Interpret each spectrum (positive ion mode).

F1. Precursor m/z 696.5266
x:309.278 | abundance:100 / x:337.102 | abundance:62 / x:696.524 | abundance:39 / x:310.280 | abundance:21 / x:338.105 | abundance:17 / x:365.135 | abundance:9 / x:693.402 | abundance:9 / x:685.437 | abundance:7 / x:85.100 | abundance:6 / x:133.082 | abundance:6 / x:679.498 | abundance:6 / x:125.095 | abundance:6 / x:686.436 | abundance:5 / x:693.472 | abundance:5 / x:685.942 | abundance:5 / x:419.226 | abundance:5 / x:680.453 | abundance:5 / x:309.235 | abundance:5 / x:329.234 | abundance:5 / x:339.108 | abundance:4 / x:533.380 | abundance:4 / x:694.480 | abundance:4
Best ion formula, uncertain: C36H74NO11+. This scan alone may not settle the call. Retention time: 7.6 min.

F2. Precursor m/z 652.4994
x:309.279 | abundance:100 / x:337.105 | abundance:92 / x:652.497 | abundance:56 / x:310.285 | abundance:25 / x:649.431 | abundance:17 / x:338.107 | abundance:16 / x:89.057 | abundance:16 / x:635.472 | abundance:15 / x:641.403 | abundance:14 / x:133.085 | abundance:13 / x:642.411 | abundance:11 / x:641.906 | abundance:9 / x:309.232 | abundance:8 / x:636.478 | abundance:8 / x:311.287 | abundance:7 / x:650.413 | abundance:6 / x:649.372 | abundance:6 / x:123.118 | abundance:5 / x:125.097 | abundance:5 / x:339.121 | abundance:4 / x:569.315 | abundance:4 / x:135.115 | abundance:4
The ion is C34H70NO10+. Retention time: 7.6 min.

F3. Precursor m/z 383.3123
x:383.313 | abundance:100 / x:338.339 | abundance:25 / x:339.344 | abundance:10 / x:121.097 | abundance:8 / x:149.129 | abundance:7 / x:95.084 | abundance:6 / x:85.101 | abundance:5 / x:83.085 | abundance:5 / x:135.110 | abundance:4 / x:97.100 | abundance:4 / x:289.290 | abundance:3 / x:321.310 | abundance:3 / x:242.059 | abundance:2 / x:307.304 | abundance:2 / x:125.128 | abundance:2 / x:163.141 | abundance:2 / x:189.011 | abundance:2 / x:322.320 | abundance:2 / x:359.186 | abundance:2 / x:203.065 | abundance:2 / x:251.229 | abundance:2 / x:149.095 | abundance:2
Small ions: 149.095 C10H13O+, 97.100 C7H13+, 95.084 C7H11+, 83.085 C6H11+. Retention time: 7.6 min.

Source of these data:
Sample origin: Homo sapiens
Acquired on: maXis
Preparation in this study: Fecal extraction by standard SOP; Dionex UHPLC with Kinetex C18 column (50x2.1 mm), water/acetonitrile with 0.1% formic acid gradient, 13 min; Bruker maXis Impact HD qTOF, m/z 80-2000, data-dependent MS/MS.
Material: feces
Project: Danone fermentation study
Keywords: fecal, fermentation, fermented foods
